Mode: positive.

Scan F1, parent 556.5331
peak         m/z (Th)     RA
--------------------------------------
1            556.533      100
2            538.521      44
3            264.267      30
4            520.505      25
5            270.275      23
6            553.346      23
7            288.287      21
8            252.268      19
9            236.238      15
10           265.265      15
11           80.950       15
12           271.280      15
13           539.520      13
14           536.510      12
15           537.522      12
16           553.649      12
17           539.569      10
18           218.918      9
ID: Composition C34H70NO4+; not identified further. A better scan would help confirm this. Elutes at 9.1 min.

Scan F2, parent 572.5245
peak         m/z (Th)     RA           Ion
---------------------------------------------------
1            572.529      100
2            282.276      42           C18H36NO+
3            554.508      28           C34H68NO4+ (H2O lost)
4            555.526      19
5            536.504      19           C34H66NO3+ (2 H2O lost)
6            283.276      18
7            301.293      16
8            300.286      14           C18H38NO2+
9            264.275      13
10           121.100      9            C9H13+
11           554.459      8
12           284.286      8
13           252.270      6            C17H34N+
14           555.423      6
15           518.500      6
16           270.279      5            C17H36NO+
17           163.149      5            C12H19+
18           265.249      5            C18H33O+
ID: Tentatively the lipid Cer 34:0;O4 (C34H69NO5, [M+H]+). Elutes at 9.1 min.

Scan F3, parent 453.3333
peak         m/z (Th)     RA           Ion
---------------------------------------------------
1            453.334      100          precursor
2            187.036      52           C11H7O3+
3            205.044      6
4            188.038      6
5            437.053      3
6            451.374      2
7            387.026      2
8            233.157      2
9            206.062      2
10           274.787      2
11           360.023      1
12           226.952      1
13           318.873      1
14           337.851      1
15           447.905      1
16           285.806      1
17           187.072      1
18           218.912      1
ID: Best ion formula, uncertain: C30H45O3+. A better scan would help confirm this. Elutes at 9.1 min.

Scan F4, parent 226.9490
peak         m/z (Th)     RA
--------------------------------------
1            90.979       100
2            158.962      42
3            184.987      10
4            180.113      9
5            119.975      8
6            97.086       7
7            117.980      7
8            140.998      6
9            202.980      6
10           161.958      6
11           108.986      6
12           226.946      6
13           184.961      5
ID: Probably not a sample metabolite as such: salt cluster ion, C3HO4F3Na3+. A better scan would help confirm this. Elutes at 9.1 min.

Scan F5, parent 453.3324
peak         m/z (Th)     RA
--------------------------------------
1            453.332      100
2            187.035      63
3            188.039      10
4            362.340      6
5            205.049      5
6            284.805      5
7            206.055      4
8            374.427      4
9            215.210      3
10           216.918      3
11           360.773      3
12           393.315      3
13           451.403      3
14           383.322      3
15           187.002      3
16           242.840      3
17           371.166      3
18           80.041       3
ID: Best ion formula, uncertain: C30H45O3+. A better scan would help confirm this. Elutes at 9.1 min.

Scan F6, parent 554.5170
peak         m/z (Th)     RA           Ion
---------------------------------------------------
1            264.268      100          C18H34N+
2            551.630      69
3            536.506      61           C34H66NO3+ (H2O lost)
4            252.270      28           C17H34N+
5            537.514      23
6            282.276      17           C18H36NO+
7            265.262      15
8            518.490      13           C34H64NO2+ (2 H2O lost)
9            538.520      11
10           552.638      10
11           216.922      9
12           551.546      7
13           298.354      7
14           519.492      7
15           184.890      6
16           270.276      6            C17H36NO+
17           352.794      5
18           87.039       5
ID: Ion C34H68NO4+, likely [M+H]+ of C34H67NO4; structure open. A better scan would help confirm this. Elutes at 9.1 min.

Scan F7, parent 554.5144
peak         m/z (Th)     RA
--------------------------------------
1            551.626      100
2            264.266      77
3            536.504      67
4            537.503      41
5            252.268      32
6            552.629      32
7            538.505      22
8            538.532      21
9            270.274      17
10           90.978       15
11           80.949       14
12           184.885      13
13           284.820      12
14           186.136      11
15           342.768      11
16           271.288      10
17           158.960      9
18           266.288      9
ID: Best ion formula, uncertain: C34H68NO4+. Much of the strong signal is not assigned to this ion. Elutes at 9.1 min.

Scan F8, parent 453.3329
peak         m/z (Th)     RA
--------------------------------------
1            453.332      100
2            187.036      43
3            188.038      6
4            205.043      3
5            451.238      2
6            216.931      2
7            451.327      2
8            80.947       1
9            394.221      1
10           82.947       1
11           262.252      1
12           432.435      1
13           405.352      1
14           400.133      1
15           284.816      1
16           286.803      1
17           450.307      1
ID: Best ion formula, uncertain: C30H45O3+. A better scan would help confirm this. Elutes at 9.1 min.

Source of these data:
Organism: Homo sapiens
Acquired on: impact
Time: day 12
Method: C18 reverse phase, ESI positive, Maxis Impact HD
Extract: ethanol-water (9:1)
Material: feces
Clinical group: healthy
Data set: Malawi Legume Study
